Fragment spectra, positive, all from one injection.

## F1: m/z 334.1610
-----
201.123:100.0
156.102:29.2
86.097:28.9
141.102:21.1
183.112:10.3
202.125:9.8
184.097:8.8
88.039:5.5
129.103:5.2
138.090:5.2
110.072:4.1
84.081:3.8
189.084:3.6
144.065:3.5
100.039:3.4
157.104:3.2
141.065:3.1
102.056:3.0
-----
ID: C13H24N3O7+; most likely C13H23N3O7 as [M+H]+. No structure assigned. (p = 0.84). Retention 0.5 min.
Peak formulas, by exact mass: 86.097 C5H12N+ | 88.039 C3H6NO2+ | 110.072 C5H8N3+ | 138.090 C8H12NO+ (loss of C5H12N2O6) | 141.102 C7H13N2O+ (loss of C6H11NO6) | 156.102 C8H14NO2+ (loss of C5H10N2O5) | 183.112 C9H15N2O2+ (loss of C4H9NO5) | 184.097 C9H14NO3+ (loss of C4H10N2O4) | 201.123 C9H17N2O3+ (loss of C4H7NO4)

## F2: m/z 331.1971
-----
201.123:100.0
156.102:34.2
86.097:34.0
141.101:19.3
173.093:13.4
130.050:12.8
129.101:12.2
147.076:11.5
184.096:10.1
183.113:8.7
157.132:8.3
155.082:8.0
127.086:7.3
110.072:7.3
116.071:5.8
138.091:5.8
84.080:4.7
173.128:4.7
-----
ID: Tentative composition C14H27N4O5+. (p = 0.52). Retention 0.5 min.
Chance of each structure for C14H26N4O5 [M+H]+: Ile-Ala-Gln, CCC(C)C(N)C(=O)NC(C)C(=O)NC(CCC(N)=O)C(=O)O 0.07 | Leu-Ala-Gln, CC(C)CC(N)C(=O)NC(C)C(=O)NC(CCC(N)=O)C(=O)O 0.05 | CCC(NC(=O)C(CC(=O)O)NC(=O)C(N)C(C)CC)C(N)=O (in silico) 0.03 | other 0.85
Peak formulas, by exact mass: 84.080 C5H10N+ | 86.097 C5H12N+ | 116.071 C5H10NO2+ | 127.086 C6H11N2O+ | 130.050 C5H8NO3+ | 138.091 C8H12NO+ (loss of C6H15N3O4) | 141.101 C7H13N2O+ (loss of C7H14N2O4) | 147.076 C5H11N2O3+ (loss of C9H16N2O2) | 155.082 C7H11N2O2+ (loss of C7H16N2O3) | 156.102 C8H14NO2+ (loss of C6H13N3O3) | 157.132 C8H17N2O+ (loss of C6H10N2O4) | 173.093 C7H13N2O3+ (loss of C7H14N2O2) | 173.128 C8H17N2O2+ (loss of C6H10N2O3) | 183.113 C9H15N2O2+ (loss of C5H12N2O3) | 184.096 C9H14NO3+ (loss of C5H13N3O2) | 201.123 C9H17N2O3+ (loss of C5H10N2O2)

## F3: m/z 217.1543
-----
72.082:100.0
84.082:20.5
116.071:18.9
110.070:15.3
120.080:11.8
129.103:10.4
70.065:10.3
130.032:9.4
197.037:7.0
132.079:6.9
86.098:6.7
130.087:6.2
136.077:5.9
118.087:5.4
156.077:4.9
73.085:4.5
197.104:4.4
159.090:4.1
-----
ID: Ion formula C10H21N2O3+; adduct and structure open. A better scan would help confirm this. Retention 0.5 min.

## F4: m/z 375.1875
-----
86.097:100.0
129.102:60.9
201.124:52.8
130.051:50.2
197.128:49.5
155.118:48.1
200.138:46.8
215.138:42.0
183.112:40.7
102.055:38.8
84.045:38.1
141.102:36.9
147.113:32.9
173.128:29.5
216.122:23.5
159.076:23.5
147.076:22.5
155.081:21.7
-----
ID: C15H27N4O7+; most likely C15H26N4O7 as [M+H]+. No structure assigned. (p = 0.84). Retention 0.5 min.
Peak formulas, by exact mass: 84.045 C4H6NO+ | 86.097 C5H12N+ | 102.055 C4H8NO2+ | 130.051 C5H8NO3+ | 141.102 C7H13N2O+ | 147.076 C5H11N2O3+ | 147.113 C6H15N2O2+ | 155.081 C7H11N2O2+ | 155.118 C8H15N2O+ | 159.076 C6H11N2O3+ | 173.128 C8H17N2O2+ | 183.112 C9H15N2O2+ (loss of C6H12N2O5) | 197.128 C10H17N2O2+ (loss of C5H10N2O5) | 200.138 C9H18N3O2+ (loss of C6H9NO5) | 201.124 C9H17N2O3+ (loss of C6H10N2O4) | 215.138 C10H19N2O3+ (loss of C5H8N2O4) | 216.122 C10H18NO4+ (loss of C5H9N3O3)

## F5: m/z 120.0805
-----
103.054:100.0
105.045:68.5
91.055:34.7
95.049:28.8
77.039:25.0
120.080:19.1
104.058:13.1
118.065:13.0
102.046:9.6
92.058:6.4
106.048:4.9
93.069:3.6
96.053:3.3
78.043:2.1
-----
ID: Ion formula C8H10N+; adduct and structure open. Possibly formed in the source. Retention 0.5 min.

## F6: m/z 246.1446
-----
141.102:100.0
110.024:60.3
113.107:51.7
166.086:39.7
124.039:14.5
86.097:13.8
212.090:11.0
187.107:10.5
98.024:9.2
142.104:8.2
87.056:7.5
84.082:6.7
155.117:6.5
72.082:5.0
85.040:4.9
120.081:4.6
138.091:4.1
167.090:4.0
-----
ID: [M+H]+ of C10H19N3O4; a weak lead is Asn-Leu, CC(C)CC(NC(=O)C(N)CC(N)=O)C(=O)O or something close to it. (p = 0.64). Retention 0.6 min.
Chance of each structure for C10H19N3O4 [M+H]+: Asn-Leu, CC(C)CC(NC(=O)C(N)CC(N)=O)C(=O)O 0.64 | Asparaginyl-Isoleucine, CCC(C)C(NC(=O)C(N)CC(N)=O)C(=O)O 0.04 | other 0.32
Peak formulas, by exact mass: 84.082 C5H10N+ (loss of C5H10N2O4) | 85.040 C3H5N2O+ (loss of C7H15NO3) | 98.024 C4H4NO2+ (loss of C6H16N2O2) | 110.024 C5H4NO2+ (loss of C5H16N2O2) | 113.107 C6H13N2+ (loss of C4H7NO4) | 124.039 C6H6NO2+ (loss of C4H14N2O2) | 138.091 C8H12NO+ (loss of C2H8N2O3) | 141.102 C7H13N2O+ (loss of C3H7NO3) | 155.117 C8H15N2O+ (loss of C2H5NO3) | 166.086 C9H12NO2+ (loss of CH8N2O2) | 187.107 C8H15N2O3+ (loss of C2H5NO)

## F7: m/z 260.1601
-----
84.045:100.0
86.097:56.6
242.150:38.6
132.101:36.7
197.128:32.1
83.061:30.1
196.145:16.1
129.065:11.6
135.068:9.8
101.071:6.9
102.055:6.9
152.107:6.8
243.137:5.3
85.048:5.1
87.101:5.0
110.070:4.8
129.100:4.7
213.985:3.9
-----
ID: [M+H]+ of C11H21N3O4; a weak lead is Gln-Leu, CC(C)CC(NC(=O)C(N)CCC(N)=O)C(=O)O or something close to it. Class: Carboxylic acids and derivatives. (p = 0.54). Retention 0.6 min.
Chance of each structure for C11H21N3O4 [M+H]+: Gln-Leu, CC(C)CC(NC(=O)C(N)CCC(N)=O)C(=O)O 0.54 | Gln-Ile, CCC(C)C(NC(=O)C(N)CCC(N)=O)C(=O)O 0.05 | other 0.41
Peak formulas, by exact mass: 83.061 C4H7N2+ (loss of C7H15NO4) | 84.045 C4H6NO+ (loss of C7H16N2O3) | 86.097 C5H12N+ (loss of C6H10N2O4) | 101.071 C4H9N2O+ (loss of C7H13NO3) | 102.055 C4H8NO2+ (loss of C7H14N2O2) | 110.070 C5H8N3+ (loss of C6H14O4) | 129.065 C5H9N2O2+ (loss of C6H13NO2) | 132.101 C6H14NO2+ (loss of C5H8N2O2) | 152.107 C9H14NO+ (loss of C2H8N2O3) | 196.145 C10H18N3O+ (loss of CH2O2 + H2O) | 197.128 C10H17N2O2+ (loss of CH5NO2) | 242.150 C11H20N3O3+ (loss of H2O)

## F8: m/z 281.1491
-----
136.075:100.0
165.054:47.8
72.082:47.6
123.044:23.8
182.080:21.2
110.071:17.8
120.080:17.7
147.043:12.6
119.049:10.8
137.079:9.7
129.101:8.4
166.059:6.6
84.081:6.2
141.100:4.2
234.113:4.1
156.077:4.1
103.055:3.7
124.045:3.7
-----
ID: C14H21N2O4+; most likely C14H20N2O4 as [M+H]+. No structure assigned. Class: Carboxylic acids and derivatives. (p = 0.97). Retention 0.6 min.
Chance of each structure for C14H20N2O4 [M+H]+: Val-Tyr, CC(C)C(N)C(=O)NC(Cc1ccc(O)cc1)C(=O)O 0.30 | CCCC(N)C(=O)NC(Cc1ccc(O)cc1)C(=O)O 0.04 | other 0.66
Peak formulas, by exact mass: 84.081 C5H10N+ (loss of C9H11NO4) | 119.049 C8H7O+ (loss of C6H14N2O3) | 123.044 C7H7O2+ (loss of C7H14N2O2) | 136.075 C8H10NO+ (loss of C6H11NO3) | 147.043 C9H7O2+ (loss of C5H14N2O2) | 165.054 C9H9O3+ (loss of C5H12N2O) | 182.080 C9H12NO3+ (loss of C5H9NO) | 234.113 C13H16NO3+ (loss of CH5NO)

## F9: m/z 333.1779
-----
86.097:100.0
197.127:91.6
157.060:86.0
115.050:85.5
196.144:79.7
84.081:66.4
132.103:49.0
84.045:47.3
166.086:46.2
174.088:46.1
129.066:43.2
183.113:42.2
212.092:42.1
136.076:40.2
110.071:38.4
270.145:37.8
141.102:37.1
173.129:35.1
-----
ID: Low-mass fragments fit 157.060 C6H9N2O3+, 136.076 C8H10NO+, 86.097 C5H12N+, 84.081 C5H10N+, 84.045 C4H6NO+. Retention 0.6 min.

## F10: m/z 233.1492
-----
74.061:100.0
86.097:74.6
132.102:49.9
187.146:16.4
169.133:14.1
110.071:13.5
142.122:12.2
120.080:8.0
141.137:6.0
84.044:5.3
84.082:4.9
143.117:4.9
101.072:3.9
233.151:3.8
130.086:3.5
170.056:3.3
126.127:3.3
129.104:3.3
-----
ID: Ion formula C10H21N2O4+; adduct and structure open. (p = 1.00). Retention 0.6 min.
Peak formulas, by exact mass: 84.044 C4H6NO+ (loss of C6H15NO3) | 84.082 C5H10N+ (loss of C5H11NO4) | 86.097 C5H12N+ (loss of C5H9NO4) | 132.102 C6H14NO2+ (loss of C4H7NO2) | 141.137 C8H17N2+ (loss of C2H4O4) | 142.122 C8H16NO+ (loss of C2H5NO3) | 143.117 C7H15N2O+ (loss of C3H6O3) | 169.133 C9H17N2O+ (loss of CH2O2 + H2O) | 233.151 precursor

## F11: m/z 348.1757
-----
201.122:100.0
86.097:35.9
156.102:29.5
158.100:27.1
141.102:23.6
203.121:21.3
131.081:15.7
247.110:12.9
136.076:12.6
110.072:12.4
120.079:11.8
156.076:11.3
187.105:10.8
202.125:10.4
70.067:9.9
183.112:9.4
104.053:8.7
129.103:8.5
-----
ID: Tentative composition C14H26N3O7+. (p = 0.53). Retention 0.7 min.
Chance of each structure for C14H25N3O7 [M+H]+: Asp-Leu-Thr, CC(C)CC(NC(=O)C(N)CC(=O)O)C(=O)NC(C(=O)O)C(C)O 0.16 | Asp-Ile-Thr, CCC(C)C(NC(=O)C(N)CC(=O)O)C(=O)NC(C(=O)O)C(C)O 0.09 | Leu-Asp-Thr, CC(C)CC(N)C(=O)NC(CC(=O)O)C(=O)NC(C(=O)O)C(C)O 0.03 | other 0.72
Peak formulas, by exact mass: 86.097 C5H12N+ | 110.072 C5H8N3+ | 131.081 C5H11N2O2+ | 136.076 C8H10NO+ | 141.102 C7H13N2O+ | 156.076 C6H10N3O2+ (loss of C8H16O5) | 156.102 C8H14NO2+ (loss of C6H12N2O5) | 183.112 C9H15N2O2+ (loss of C5H11NO5) | 201.122 C9H17N2O3+ (loss of C5H9NO4)

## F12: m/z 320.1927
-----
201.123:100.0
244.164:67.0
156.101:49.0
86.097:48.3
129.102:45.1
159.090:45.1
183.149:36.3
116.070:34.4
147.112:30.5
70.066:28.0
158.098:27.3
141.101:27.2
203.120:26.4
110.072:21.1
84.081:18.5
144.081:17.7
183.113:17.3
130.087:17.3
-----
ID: Low-mass fragments fit 147.112 C6H15N2O2+, 116.070 C5H10NO2+, 86.097 C5H12N+, 84.081 C5H10N+. Ranked ion formulas (unconfirmed): C12H26N5O5+ (score 0.14, explains 83%). Retention 0.7 min.

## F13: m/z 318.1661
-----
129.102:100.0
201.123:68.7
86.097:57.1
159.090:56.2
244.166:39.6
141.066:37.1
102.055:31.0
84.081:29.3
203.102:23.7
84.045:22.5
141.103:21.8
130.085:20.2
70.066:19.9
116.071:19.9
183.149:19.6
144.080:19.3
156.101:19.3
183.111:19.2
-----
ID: C13H24N3O6+; most likely C13H23N3O6 as [M+H]+. No structure assigned. A better scan would help confirm this. (p = 0.83). Retention 0.7 min.
Chance of each structure for C13H23N3O6 [M+H]+: Gly-Glu-Leu, CC(C)CC(NC(=O)C(CCC(=O)O)NC(=O)CN)C(=O)O 0.10 | Gly-Glu-Ile, CCC(C)C(NC(=O)C(CCC(=O)O)NC(=O)CN)C(=O)O 0.06 | other 0.84
Peak formulas, by exact mass: 84.045 C4H6NO+ | 84.081 C5H10N+ | 102.055 C4H8NO2+ | 116.071 C5H10NO2+ | 141.066 C6H9N2O2+ (loss of C7H15NO4) | 144.080 C10H10N+ (loss of C3H14N2O6) | 156.101 C8H14NO2+ (loss of C5H10N2O4) | 183.149 C10H19N2O+ (loss of C3H5NO5) | 201.123 C9H17N2O3+ (loss of C4H7NO3) | 203.102 C8H15N2O4+ (loss of C5H9NO2) | 244.166 C11H22N3O3+ (loss of C2H2O3)

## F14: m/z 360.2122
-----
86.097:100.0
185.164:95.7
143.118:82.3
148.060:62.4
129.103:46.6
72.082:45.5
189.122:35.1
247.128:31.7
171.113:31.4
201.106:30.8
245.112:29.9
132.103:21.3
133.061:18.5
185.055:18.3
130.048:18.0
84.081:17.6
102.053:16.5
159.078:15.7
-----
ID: C16H30N3O6+; most likely C16H29N3O6 as [M+H]+. No structure assigned. (p = 0.75). Retention 0.9 min.
Chance of each structure for C16H29N3O6 [M+H]+: Ile-Val-Glu, CCC(C)C(N)C(=O)NC(C(=O)NC(CCC(=O)O)C(=O)O)C(C)C 0.20 | Leu-Val-Glu, CC(C)CC(N)C(=O)NC(C(=O)NC(CCC(=O)O)C(=O)O)C(C)C 0.19 | Val-Ile-Glu, CCC(C)C(NC(=O)C(N)C(C)C)C(=O)NC(CCC(=O)O)C(=O)O 0.08 | Val-Leu-Glu, CC(C)CC(NC(=O)C(N)C(C)C)C(=O)NC(CCC(=O)O)C(=O)O 0.04 | other 0.49
Peak formulas, by exact mass: 84.081 C5H10N+ | 86.097 C5H12N+ | 133.061 C4H9N2O3+ | 143.118 C7H15N2O+ | 148.060 C5H10NO4+ | 159.078 C9H9N3+• | 171.113 C8H15N2O2+ (loss of C8H15NO4) | 185.055 C7H9N2O4+ (loss of C9H21NO2) | 185.164 C10H21N2O+ (loss of C6H9NO5) | 189.122 C8H17N2O3+ (loss of C8H13NO3) | 245.112 C10H17N2O5+ (loss of C6H13NO) | 247.128 C10H19N2O5+ (loss of C6H11NO)

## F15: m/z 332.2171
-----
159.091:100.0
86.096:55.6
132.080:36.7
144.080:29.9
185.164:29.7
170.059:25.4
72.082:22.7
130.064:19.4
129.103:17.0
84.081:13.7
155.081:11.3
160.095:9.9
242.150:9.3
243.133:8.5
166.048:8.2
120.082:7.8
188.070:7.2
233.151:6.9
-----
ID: C15H30N3O5+; most likely C15H29N3O5 as [M+H]+. No structure assigned. A better scan would help confirm this. (p = 0.80). Retention 0.9 min.
Peak formulas, by exact mass: 72.082 C4H10N+ | 84.081 C5H10N+ | 86.096 C5H12N+ | 130.064 C9H8N+ | 132.080 C9H10N+ | 144.080 C10H10N+ (loss of C5H20N2O5) | 155.081 C7H11N2O2+ (loss of C8H19NO3) | 159.091 C10H11N2+ (loss of C5H19NO5) | 166.048 C8H8NO3+ (loss of C7H22N2O2) | 170.059 C11H8NO+ (loss of C4H22N2O4) | 185.164 C10H21N2O+ (loss of C5H9NO4) | 243.133 C11H19N2O4+ (loss of C4H11NO)

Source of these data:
Source given for the study: food metagenome
MS platform: maXis
Material: food and beverage
Method: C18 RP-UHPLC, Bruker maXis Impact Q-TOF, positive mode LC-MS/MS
Extract: ethanol
Title: Global Foodomics dataset 3500
